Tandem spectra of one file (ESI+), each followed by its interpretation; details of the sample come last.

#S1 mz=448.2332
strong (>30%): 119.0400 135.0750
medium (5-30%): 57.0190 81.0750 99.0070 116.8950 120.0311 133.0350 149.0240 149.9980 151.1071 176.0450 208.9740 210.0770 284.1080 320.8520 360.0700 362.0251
Not annotated. Retention time: 9.2 min.

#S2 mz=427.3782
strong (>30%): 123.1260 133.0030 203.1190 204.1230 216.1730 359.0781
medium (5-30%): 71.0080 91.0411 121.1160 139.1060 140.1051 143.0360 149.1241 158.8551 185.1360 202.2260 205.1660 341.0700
Ion formula C26H51O4+; adduct and structure open. A better scan would help confirm this. Much of the strong signal is not assigned to this ion. Retention time: 9.2 min.

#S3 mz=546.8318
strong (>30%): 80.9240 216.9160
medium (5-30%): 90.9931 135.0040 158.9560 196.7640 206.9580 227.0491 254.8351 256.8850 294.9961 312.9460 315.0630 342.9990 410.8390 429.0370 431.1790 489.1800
Likely inorganic or metal-containing ion. A better scan would help confirm this. Estimated probability 0.78. Retention time: 9.2 min.

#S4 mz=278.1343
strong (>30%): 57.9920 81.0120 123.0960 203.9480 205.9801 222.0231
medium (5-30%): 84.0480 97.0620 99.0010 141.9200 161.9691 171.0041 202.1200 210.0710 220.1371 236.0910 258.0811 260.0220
Mass differences fit C5H8 to 210.0710. Retention time: 9.2 min.

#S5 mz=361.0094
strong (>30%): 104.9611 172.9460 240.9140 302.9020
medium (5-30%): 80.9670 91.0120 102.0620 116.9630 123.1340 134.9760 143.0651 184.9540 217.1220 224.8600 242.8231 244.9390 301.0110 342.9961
Likely inorganic or metal-containing ion. A better scan would help confirm this. Estimated probability 0.78. Retention time: 9.2 min.

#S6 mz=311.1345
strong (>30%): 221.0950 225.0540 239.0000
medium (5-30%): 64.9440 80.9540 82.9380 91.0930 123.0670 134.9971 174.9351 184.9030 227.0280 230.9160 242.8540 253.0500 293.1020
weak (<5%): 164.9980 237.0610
Likely siloxane background ion. A better scan would help confirm this. Estimated probability 0.93. Retention time: 9.2 min.

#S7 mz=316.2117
strong (>30%): 102.1370 216.1591 [C11H22NO3+ (loss of C5H8O2)]
medium (5-30%): 159.0260 176.1021
weak (<5%): 84.0411 85.0680 115.0620 184.1680 260.1290
Tentatively COC(=O)CCC(=O)OCCN1C(C)(C)CC(O)CC1(C)C (C16H29NO5, [M+H]+). A better scan would help confirm this. Estimated probability 0.57. Retention time: 9.2 min.
Candidates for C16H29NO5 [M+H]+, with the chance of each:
  COC(=O)CCC(=O)OCCN1C(C)(C)CC(O)CC1(C)C (0.57)
  C=C(CC(=O)OC)OOCCN1C(C)(C)CC(O)CC1(C)C (0.05)
  COC(=O)CCC(=O)OCCN1C(C)(C)CCC(O)C1(C)C (0.03)
  none of these (0.35)

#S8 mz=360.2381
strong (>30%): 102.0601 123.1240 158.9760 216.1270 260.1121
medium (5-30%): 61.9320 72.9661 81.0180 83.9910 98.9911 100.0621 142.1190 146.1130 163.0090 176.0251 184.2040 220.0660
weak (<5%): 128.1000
Tentative composition C18H34NO6+. A better scan would help confirm this. Much of the strong signal is not assigned to this ion. Retention time: 9.2 min.

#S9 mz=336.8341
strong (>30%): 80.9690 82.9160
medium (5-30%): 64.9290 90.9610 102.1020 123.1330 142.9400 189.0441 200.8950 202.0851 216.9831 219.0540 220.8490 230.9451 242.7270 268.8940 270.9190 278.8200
Likely inorganic or metal-containing ion. Estimated probability 0.65. Retention time: 9.2 min.

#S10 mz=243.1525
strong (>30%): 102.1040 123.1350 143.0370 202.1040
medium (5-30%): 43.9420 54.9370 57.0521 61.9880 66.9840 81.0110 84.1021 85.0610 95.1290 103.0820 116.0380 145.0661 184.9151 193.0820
Tentative composition C12H23N2OS+. A better scan would help confirm this. Much of the strong signal is not assigned to this ion. Retention time: 9.2 min.

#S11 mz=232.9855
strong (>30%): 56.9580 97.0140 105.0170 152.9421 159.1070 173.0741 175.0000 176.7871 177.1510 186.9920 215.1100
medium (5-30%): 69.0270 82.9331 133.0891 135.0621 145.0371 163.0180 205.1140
No annotation. Retention time: 9.2 min.

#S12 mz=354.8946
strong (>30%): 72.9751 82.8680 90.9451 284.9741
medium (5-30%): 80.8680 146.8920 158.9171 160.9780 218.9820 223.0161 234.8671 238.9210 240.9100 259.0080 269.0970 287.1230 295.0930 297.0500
Likely inorganic or metal-containing ion. Estimated probability 0.65. Retention time: 9.2 min.

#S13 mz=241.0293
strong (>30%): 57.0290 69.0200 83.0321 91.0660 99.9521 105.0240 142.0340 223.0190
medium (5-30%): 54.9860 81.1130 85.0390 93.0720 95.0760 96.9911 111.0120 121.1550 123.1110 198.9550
Mass differences fit H2O to 223.0190. Retention time: 9.2 min.

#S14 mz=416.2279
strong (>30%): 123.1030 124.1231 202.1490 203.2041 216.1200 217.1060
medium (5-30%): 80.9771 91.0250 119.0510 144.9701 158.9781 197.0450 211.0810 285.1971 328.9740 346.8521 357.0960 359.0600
Ion formula C20H34NO8+; adduct and structure open. A better scan would help confirm this. Much of the strong signal is not assigned to this ion. Retention time: 9.2 min.

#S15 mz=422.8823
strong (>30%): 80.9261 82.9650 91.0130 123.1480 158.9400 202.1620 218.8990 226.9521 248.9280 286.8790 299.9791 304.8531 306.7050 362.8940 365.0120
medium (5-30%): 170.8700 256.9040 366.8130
Likely inorganic or metal-containing ion. Estimated probability 0.65. Retention time: 9.2 min.

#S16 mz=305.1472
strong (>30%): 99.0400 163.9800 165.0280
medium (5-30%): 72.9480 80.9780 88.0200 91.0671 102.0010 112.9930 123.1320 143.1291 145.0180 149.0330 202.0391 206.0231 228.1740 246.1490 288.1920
Ion formula C14H22N2NaO4+; adduct and structure open. A better scan would help confirm this. Much of the strong signal is not assigned to this ion. Retention time: 9.2 min.

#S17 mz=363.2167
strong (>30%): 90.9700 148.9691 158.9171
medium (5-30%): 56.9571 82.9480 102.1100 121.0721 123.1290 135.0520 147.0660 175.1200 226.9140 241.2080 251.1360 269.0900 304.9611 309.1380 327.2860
Tentative composition C21H31O5+. A better scan would help confirm this. Much of the strong signal is not assigned to this ion. Retention time: 9.2 min.

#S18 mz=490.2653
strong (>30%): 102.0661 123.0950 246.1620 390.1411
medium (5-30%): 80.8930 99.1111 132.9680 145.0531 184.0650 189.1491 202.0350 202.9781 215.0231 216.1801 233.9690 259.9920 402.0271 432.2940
No annotation. Retention time: 9.2 min.

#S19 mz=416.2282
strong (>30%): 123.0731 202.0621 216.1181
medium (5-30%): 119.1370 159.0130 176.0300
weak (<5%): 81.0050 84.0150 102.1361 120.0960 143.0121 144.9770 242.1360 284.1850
Ion formula C20H34NO8+; adduct and structure open. A better scan would help confirm this. Much of the strong signal is not assigned to this ion. Retention time: 9.2 min.

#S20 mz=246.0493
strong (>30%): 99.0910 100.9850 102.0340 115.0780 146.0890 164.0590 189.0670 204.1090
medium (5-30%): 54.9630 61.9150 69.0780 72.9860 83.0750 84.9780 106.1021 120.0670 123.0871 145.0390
Not annotated. Retention time: 9.2 min.

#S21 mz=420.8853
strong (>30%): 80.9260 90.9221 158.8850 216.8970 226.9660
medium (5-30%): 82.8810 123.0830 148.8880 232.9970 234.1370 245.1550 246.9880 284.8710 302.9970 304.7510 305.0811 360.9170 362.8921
Likely inorganic or metal-containing ion. Estimated probability 0.65. Retention time: 9.2 min.

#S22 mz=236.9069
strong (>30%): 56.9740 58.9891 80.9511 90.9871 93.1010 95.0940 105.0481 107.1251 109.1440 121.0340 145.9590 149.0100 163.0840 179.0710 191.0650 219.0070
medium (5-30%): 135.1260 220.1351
Unassigned. Retention time: 9.2 min.

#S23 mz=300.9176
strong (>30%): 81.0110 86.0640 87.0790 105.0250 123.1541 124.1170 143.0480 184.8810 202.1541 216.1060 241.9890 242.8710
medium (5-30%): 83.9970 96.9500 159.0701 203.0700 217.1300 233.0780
No confident match or formula. Retention time: 9.2 min.

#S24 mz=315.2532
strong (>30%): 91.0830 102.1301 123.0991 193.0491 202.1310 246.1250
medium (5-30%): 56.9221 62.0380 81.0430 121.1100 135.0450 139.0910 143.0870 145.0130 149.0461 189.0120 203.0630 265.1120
Tentative composition C18H35O4+. A better scan would help confirm this. Much of the strong signal is not assigned to this ion. Retention time: 9.2 min.

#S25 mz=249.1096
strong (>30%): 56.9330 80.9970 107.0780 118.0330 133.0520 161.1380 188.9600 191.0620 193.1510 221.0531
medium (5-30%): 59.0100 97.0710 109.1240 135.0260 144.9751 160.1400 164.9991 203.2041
Tentative composition C12H18NaO4+. Retention time: 9.2 min.

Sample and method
Species: Homo sapiens
Acquired on: Orbitrap Eclipse
Material: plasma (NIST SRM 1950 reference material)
Method: MS/MS in quadrupole linear ion trap
Data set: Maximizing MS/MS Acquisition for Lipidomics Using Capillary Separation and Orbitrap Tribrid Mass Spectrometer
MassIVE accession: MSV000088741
